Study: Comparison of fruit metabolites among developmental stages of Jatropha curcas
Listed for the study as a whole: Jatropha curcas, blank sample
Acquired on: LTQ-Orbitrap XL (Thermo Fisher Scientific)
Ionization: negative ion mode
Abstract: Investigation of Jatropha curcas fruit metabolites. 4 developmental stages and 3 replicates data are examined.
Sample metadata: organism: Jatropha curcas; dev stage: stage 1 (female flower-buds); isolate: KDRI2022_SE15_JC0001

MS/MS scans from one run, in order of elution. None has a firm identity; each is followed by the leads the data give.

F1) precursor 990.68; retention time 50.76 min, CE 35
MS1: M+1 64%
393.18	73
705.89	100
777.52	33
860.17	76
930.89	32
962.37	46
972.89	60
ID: Best ion formula, uncertain: C56H97NO11P-. This scan alone may not settle the call.

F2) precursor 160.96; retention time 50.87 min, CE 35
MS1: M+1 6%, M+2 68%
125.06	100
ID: Ion formula C6H3Cl2O-; adduct and structure open. May be an in-source fragment.

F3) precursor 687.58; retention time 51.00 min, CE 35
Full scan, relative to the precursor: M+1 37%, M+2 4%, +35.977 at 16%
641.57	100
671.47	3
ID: Reads as inorganic or metal-containing ion. This scan alone may not settle the call.

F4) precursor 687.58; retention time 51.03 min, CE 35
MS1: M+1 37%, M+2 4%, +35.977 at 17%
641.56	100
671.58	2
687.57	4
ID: Reads as inorganic or metal-containing ion. This scan alone may not settle the call.

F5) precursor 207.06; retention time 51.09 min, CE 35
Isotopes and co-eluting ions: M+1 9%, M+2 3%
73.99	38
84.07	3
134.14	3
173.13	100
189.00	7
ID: Best ion formula, uncertain: C10H11N2OS-. May be an in-source fragment.

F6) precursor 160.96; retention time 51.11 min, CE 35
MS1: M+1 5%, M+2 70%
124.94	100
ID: Best ion formula, uncertain: C6H3Cl2O-. May be an in-source fragment.

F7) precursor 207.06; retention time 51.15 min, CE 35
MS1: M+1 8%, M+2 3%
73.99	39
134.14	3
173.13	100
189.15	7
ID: Best ion formula, uncertain: C10H11N2OS-. May be an in-source fragment.

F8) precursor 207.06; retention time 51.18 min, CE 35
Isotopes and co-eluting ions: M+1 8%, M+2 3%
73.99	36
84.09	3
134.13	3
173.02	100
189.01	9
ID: Best ion formula, uncertain: C10H11N2OS-. May be an in-source fragment.

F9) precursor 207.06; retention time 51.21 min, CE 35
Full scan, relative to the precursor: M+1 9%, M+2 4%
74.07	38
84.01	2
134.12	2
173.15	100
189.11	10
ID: Best ion formula, uncertain: C10H11N2OS-. May be an in-source fragment.

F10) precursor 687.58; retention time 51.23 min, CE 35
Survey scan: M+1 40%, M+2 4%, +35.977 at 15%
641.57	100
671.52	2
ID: Reads as inorganic or metal-containing ion. This scan alone may not settle the call.

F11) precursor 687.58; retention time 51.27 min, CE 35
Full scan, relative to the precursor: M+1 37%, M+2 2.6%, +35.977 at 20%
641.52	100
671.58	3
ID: Reads as inorganic or metal-containing ion. This scan alone may not settle the call.

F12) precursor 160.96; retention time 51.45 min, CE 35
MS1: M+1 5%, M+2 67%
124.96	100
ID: Best ion formula, uncertain: C6H3Cl2O-. This scan alone may not settle the call.

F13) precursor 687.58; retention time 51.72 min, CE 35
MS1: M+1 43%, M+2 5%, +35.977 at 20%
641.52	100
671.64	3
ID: Reads as inorganic or metal-containing ion. This scan alone may not settle the call.

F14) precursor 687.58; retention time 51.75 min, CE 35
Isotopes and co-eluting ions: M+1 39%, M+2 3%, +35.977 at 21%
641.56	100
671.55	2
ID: Reads as inorganic or metal-containing ion. This scan alone may not settle the call.

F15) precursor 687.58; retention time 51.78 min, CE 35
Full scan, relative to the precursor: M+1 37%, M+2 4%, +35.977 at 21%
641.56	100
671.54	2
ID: Reads as inorganic or metal-containing ion. This scan alone may not settle the call.
